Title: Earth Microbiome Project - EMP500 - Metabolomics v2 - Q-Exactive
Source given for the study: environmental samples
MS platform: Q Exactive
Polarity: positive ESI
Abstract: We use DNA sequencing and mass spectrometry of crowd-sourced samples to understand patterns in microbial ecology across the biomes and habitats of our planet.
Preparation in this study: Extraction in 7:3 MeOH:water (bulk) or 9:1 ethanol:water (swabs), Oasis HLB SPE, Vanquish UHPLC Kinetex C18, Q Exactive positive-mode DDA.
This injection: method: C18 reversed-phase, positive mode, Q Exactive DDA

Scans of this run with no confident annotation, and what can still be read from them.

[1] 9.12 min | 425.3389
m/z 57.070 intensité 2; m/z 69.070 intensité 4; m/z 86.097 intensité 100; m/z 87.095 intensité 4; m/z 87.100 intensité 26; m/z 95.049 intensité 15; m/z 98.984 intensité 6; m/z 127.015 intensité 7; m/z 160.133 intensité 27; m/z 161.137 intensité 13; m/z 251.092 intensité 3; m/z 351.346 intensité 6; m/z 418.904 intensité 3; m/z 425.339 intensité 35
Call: Low-mass fragments fit 160.133 C8H18NO2+, 95.049 C6H7O+, 86.097 C5H12N+. Often a marker: 86.097 (leucine or isoleucine immonium); isomers are possible. Tentative formulas, best first: C24H45N2O4+ 0.08.

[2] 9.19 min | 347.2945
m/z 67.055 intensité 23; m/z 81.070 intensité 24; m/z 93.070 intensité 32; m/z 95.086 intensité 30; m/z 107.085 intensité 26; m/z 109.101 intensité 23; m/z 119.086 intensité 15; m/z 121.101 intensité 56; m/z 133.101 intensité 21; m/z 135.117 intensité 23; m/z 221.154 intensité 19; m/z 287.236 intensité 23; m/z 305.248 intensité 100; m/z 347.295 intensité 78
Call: A weak lead: FA 20:4 ester of isopropanol, C23H38O2, [M+H]+.
Peaks: m/z 67.055 C5H7+; m/z 81.070 C6H9+; m/z 93.070 C7H9+; m/z 95.086 C7H11+; m/z 107.085 C8H11+; m/z 109.101 C8H13+; m/z 119.086 C9H11+; m/z 121.101 C9H13+; m/z 133.101 C10H13+; m/z 135.117 C10H15+; m/z 221.154 C14H21O2+; m/z 287.236 C20H31O+ loss of C3H8O; m/z 305.248 C20H33O2+ loss of C3H6; m/z 347.295 C23H39O2+ (precursor)

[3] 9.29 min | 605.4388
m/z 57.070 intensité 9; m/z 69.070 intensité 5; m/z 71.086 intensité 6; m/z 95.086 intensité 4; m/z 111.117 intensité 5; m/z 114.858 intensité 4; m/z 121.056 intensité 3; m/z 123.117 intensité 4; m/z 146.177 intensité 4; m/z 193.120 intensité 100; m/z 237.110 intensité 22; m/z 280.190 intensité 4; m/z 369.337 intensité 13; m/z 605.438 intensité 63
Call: Low-mass fragments fit 71.086 C5H11+, 57.070 C4H9+.

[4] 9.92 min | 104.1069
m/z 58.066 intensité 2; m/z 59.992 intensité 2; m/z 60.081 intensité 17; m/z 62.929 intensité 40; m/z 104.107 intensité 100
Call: The ion is C5H14NO+.

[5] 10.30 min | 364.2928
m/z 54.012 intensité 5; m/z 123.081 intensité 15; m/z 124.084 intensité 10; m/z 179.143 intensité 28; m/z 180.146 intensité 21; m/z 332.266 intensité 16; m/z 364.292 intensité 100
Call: The ion is C23H39O3+. The selected precursor is its M+1 isotope peak.

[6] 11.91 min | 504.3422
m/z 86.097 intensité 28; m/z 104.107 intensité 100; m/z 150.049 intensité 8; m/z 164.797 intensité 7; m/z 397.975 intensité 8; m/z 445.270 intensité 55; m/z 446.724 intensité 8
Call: A weak lead: LPC O-16:0, C24H52NO6P, [M+Na]+.
Peaks: m/z 86.097 C5H12N+; m/z 104.107 C5H14NO+; m/z 445.270 C21H43NaO6P+ loss of C3H9N
